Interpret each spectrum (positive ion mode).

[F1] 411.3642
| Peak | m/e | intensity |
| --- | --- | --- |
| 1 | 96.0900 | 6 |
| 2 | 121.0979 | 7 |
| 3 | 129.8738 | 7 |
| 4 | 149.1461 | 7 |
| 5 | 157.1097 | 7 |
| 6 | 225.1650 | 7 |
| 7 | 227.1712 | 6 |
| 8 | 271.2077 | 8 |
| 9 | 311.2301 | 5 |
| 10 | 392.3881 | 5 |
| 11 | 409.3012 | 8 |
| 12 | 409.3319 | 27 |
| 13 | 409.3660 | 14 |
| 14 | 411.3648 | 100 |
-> Tentative composition C29H47O+. A better scan would help confirm this. RT 9.1 min.

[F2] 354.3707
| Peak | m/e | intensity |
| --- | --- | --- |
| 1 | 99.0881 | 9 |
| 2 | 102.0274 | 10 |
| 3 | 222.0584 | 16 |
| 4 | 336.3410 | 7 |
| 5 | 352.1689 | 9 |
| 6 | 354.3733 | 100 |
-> Tentative composition C23H48NO+. A better scan would help confirm this. RT 9.2 min.

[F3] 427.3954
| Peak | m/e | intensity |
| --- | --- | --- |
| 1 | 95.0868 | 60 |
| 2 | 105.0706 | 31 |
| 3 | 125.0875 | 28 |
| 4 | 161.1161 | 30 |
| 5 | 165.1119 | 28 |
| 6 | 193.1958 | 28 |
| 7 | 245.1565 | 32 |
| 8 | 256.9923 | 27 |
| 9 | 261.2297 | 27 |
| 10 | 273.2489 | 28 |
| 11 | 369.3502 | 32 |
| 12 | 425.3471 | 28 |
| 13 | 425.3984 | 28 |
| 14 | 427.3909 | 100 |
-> Tentative composition C30H51O+. A better scan would help confirm this. Much of the strong signal is not assigned to this ion. RT 9.2 min.

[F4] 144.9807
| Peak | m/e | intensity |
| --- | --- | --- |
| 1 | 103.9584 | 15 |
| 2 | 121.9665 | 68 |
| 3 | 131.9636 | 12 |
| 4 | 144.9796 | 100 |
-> Reads as inorganic or metal-containing ion. RT 9.3 min.

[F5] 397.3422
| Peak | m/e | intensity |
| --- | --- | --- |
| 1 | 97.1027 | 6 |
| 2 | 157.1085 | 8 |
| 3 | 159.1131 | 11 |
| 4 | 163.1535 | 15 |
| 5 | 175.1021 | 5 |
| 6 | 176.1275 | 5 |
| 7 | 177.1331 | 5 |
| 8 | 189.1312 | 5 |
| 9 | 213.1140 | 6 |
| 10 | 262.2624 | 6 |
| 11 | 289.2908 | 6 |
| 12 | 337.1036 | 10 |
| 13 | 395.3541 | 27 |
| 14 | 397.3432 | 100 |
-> Tentative composition C28H45O+. A better scan would help confirm this. RT 9.4 min.

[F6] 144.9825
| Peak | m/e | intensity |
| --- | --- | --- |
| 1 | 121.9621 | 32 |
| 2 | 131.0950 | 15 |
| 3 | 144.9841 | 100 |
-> The ion is C5H2N2NaS+. A better scan would help confirm this. RT 9.4 min.

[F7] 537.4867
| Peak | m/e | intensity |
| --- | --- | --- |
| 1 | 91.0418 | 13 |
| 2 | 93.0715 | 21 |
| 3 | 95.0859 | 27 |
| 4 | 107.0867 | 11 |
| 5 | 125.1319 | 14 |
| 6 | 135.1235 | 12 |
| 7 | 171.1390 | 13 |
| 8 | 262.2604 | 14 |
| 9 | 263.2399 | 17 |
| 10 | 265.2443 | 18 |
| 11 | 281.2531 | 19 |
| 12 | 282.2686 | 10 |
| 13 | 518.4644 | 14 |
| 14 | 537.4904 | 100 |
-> Tentative composition C34H65O4+. Another ion of the same compound would help confirm this. RT 9.4 min.

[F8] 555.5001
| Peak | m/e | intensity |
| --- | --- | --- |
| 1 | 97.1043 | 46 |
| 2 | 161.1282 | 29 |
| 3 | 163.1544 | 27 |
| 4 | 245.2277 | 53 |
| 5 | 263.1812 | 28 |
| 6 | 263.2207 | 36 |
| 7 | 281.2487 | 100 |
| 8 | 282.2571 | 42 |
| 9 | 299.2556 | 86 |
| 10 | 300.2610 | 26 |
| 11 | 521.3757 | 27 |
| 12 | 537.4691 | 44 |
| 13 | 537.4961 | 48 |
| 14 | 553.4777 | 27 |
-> Tentative composition C34H67O5+. Much of the strong signal is not assigned to this ion. RT 9.4 min.

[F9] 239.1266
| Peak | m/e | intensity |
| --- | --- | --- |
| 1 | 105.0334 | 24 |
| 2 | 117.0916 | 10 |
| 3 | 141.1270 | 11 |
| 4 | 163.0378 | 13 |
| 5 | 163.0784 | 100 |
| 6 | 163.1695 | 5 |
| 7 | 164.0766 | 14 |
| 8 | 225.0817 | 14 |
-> Tentative composition C13H19O4+. A better scan would help confirm this. Much of the strong signal is not assigned to this ion. RT 9.5 min.

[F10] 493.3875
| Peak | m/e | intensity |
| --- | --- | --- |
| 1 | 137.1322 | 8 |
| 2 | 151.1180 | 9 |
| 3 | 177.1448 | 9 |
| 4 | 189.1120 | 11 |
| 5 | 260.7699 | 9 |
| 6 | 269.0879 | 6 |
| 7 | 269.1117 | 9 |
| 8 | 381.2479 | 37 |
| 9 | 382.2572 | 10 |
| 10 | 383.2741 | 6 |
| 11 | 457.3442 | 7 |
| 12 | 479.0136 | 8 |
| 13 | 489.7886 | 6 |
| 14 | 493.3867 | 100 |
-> Tentative composition C28H54NaO5+. A better scan would help confirm this. RT 9.5 min.

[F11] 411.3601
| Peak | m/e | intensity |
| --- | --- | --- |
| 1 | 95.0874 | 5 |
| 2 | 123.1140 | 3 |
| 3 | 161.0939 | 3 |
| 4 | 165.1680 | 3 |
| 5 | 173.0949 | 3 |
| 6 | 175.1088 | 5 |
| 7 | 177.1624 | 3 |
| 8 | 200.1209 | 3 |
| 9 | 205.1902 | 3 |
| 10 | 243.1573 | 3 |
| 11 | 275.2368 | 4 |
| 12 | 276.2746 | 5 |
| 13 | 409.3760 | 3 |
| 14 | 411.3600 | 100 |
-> Tentative composition C29H47O+. A better scan would help confirm this. RT 9.6 min.

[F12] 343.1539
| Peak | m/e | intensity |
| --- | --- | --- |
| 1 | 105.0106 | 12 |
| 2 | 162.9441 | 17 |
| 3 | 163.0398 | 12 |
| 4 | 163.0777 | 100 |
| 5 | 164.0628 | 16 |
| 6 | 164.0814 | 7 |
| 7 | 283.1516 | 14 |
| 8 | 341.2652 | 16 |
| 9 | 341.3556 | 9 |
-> The ion is C20H23O5+. A better scan would help confirm this. Much of the strong signal is not assigned to this ion. RT 9.6 min.

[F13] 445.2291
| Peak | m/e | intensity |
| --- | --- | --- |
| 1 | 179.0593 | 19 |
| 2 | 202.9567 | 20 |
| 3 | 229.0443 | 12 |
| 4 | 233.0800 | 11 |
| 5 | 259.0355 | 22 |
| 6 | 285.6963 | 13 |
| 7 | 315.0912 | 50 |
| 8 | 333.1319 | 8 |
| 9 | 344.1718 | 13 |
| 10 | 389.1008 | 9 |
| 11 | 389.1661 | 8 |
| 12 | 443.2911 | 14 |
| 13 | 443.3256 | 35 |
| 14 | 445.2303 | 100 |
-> Tentative composition C20H39NaO7P+. A better scan would help confirm this. RT 9.9 min.

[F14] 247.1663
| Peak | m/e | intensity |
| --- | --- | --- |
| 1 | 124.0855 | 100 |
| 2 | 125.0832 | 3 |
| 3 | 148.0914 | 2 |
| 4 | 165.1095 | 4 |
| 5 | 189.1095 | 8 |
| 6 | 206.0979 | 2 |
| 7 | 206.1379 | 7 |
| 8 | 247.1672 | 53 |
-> Tentative composition C12H19N6+. RT 9.9 min.
Annotated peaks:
  m/z 124.0855 C6H10N3+
  m/z 206.1379 C10H16N5+ (loss of C2H3N)
  m/z 247.1672 C12H19N6+ precursor

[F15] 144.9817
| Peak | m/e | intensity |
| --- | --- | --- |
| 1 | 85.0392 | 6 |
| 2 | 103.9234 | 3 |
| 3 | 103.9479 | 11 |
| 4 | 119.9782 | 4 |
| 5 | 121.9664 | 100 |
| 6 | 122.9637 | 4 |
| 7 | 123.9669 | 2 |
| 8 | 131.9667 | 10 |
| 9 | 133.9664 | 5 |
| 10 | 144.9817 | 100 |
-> Reads as inorganic or metal-containing ion. RT 9.9 min.

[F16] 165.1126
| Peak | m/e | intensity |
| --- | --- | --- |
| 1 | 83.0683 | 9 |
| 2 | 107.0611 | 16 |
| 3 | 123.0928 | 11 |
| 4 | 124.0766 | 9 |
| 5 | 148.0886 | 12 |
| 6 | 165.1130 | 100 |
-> Tentative composition C8H13N4+. RT 9.9 min.
Annotated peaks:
  m/z 107.0611 C6H7N2+ (loss of C2H6N2)
  m/z 123.0928 C7H11N2+ (loss of CH2N2)
  m/z 148.0886 C8H10N3+ (loss of NH3)
  m/z 165.1130 C8H13N4+ precursor
Possible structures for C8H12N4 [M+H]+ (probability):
  5,6,7,8-tetrahydroquinazoline-2,4-diamine, Nc1nc(N)c2c(n1)CCCC2 0.15
  2-methyl-5,6,7,8-tetrahydropyrido[2,3-d]pyrimidin-5-amine, Cc1ncc2c(n1)NCCC2N 0.03
  (4,4,6-trimethyl-5H-pyrimidin-2-yl)cyanamide, CC1=NC(NC#N)=NC(C)(C)C1 0.03
  other 0.79

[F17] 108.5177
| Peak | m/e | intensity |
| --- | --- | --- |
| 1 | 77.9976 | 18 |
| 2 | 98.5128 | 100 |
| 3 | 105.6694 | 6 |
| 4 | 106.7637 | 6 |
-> Reads as inorganic or metal-containing ion. A better scan would help confirm this. RT 10.0 min.

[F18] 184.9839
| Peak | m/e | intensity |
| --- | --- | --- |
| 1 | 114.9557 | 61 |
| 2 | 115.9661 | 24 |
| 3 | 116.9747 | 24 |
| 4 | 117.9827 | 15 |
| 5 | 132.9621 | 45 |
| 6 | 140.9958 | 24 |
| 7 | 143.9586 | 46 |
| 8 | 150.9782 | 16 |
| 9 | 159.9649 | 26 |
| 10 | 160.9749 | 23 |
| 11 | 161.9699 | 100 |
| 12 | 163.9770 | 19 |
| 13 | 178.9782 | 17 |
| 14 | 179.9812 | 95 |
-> Reads as inorganic or metal-containing ion. A better scan would help confirm this. RT 10.0 min.

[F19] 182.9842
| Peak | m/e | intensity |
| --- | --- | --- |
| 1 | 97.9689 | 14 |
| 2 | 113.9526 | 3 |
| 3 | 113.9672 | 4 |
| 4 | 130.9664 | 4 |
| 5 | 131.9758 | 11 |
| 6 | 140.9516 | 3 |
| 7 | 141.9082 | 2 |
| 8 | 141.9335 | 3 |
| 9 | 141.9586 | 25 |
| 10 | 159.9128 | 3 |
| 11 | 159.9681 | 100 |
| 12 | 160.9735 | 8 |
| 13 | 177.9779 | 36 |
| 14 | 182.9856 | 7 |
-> Reads as inorganic or metal-containing ion. RT 10.0 min.

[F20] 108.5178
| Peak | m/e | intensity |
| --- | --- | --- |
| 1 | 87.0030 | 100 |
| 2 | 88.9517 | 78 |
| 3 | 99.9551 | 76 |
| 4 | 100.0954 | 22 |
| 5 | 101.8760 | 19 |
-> Reads as inorganic or metal-containing ion. A better scan would help confirm this. RT 10.0 min.

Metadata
Source: Homo sapiens
MS platform: maXis
Clinical group: deceased
Extract: 80% methanol
Treatment: decomposition of donor body outdoors
Method: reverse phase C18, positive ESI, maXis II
Material: skin swab
Data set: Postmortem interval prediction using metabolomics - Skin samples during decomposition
